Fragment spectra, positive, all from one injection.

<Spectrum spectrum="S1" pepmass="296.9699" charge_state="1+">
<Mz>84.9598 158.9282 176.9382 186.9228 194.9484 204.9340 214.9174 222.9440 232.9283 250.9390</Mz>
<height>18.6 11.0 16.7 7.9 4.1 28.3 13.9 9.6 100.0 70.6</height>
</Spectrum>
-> Reads as inorganic or metal-containing ion. Confidence 0.80. Observed at 5.1 min.

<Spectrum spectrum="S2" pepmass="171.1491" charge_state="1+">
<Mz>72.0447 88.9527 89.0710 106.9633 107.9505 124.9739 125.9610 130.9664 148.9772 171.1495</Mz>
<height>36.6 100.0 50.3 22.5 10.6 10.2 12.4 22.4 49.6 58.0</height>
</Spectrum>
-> Likely formula C9H18N2O ([M+H]+, ion C9H19N2O+). Some main peaks are unassigned, so the spectrum may be mixed. Observed at 5.1 min.

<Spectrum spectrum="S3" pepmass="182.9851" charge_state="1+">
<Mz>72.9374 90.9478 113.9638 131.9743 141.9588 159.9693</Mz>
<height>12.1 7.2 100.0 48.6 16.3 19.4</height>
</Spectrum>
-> Reads as inorganic or metal-containing ion. Confidence 0.80. Observed at 5.2 min.

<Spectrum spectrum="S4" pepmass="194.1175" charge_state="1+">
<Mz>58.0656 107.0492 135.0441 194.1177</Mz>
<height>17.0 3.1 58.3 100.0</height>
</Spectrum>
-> Tentatively (4-carboxyphenyl)methyl-trimethylazanium, C[N+](C)(C)Cc1ccc(C(=O)O)cc1 (C11H16NO2, [M]+). Confidence 0.58. Observed at 5.2 min.
Annotated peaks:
  m/z 58.0656 C3H8N+ (C8H8O2 lost)
  m/z 107.0492 C7H7O+ (C4H9NO lost)
  m/z 135.0441 C8H7O2+ (C3H9N lost)
  m/z 194.1177 C11H16NO2+ (precursor)
Chance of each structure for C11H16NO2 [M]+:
  (4-carboxyphenyl)methyl-trimethylazanium, C[N+](C)(C)Cc1ccc(C(=O)O)cc1, p=0.58
  (3-carboxyphenyl)methyl-trimethylazanium, C[N+](C)(C)Cc1cccc(C(=O)O)c1, p=0.06
  other, p=0.36

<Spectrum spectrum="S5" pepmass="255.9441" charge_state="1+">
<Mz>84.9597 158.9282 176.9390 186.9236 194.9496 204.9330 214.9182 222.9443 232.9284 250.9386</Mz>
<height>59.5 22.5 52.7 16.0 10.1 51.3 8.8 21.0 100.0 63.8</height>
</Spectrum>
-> Reads as inorganic or metal-containing ion. Confidence 0.80. Observed at 5.2 min.

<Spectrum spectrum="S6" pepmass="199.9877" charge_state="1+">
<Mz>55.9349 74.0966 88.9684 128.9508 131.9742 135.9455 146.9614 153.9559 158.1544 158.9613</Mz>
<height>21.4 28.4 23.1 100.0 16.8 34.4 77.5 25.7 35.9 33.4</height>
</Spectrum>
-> Reads as inorganic or metal-containing ion. Confidence 0.80. Observed at 5.2 min.

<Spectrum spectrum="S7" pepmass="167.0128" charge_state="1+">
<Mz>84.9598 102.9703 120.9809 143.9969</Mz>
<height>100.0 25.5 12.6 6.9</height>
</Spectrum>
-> Reads as inorganic or metal-containing ion. Confidence 0.80. Observed at 5.2 min.

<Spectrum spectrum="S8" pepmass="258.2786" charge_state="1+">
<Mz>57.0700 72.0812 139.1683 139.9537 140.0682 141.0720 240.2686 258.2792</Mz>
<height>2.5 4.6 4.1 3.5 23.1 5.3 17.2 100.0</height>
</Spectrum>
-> Likely formula C16H35NO ([M+H]+, ion C16H36NO+). Observed at 5.3 min.

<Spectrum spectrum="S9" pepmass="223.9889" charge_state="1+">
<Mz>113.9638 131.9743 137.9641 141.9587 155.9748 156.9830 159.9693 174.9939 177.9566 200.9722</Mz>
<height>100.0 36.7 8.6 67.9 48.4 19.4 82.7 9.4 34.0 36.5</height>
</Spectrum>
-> Reads as inorganic or metal-containing ion. Confidence 0.80. Observed at 5.3 min.

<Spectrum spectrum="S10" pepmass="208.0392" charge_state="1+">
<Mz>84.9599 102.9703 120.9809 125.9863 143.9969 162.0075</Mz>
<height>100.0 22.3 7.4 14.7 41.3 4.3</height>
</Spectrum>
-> Likely calcium adduct ion: CaC7H10N3O2+. Confidence 0.80. Observed at 5.3 min.

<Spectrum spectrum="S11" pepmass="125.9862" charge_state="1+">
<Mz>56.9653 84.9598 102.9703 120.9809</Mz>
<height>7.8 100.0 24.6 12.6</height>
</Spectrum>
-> Likely calcium adduct ion: CaC3H4NO2+. Confidence 0.65. Observed at 5.3 min.

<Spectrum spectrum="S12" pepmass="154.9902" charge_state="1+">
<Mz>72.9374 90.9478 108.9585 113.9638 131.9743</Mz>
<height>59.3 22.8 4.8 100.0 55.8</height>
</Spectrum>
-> Reads as inorganic or metal-containing ion. Confidence 0.80. Observed at 5.3 min.

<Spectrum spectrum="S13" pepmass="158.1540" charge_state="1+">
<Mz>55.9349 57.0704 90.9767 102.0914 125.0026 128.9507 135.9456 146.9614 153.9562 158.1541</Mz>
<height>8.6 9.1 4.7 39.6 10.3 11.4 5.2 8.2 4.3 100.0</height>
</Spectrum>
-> Likely formula C9H19NO ([M+H]+, ion C9H20NO+). Observed at 5.4 min.

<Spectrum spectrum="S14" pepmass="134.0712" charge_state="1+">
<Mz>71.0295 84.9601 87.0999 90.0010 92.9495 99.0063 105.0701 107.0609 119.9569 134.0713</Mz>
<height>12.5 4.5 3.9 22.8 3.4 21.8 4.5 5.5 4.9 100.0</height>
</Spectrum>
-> Best ion formula, uncertain: C7H8N3+. A better scan would help confirm this. Observed at 5.4 min.

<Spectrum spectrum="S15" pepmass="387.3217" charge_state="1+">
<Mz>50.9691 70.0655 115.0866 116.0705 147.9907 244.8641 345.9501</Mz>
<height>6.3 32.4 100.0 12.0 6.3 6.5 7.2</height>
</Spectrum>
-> Likely 3-hydroxyhexadecanoyl ornithine, CCCCCCCCCCCCCC(O)CC(=O)NC(CCCN)C(=O)O or a close isomer (C21H42N2O4, [M+H]+). Confidence 0.70. Observed at 5.4 min.
Annotated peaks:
  m/z 70.0655 C4H8N+
  m/z 115.0866 C5H11N2O+
  m/z 116.0705 C5H10NO2+
Chance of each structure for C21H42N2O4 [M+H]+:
  3-hydroxyhexadecanoyl ornithine, CCCCCCCCCCCCCC(O)CC(=O)NC(CCCN)C(=O)O, p=0.49
  other, p=0.51

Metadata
Sample metadata: blank or medium control
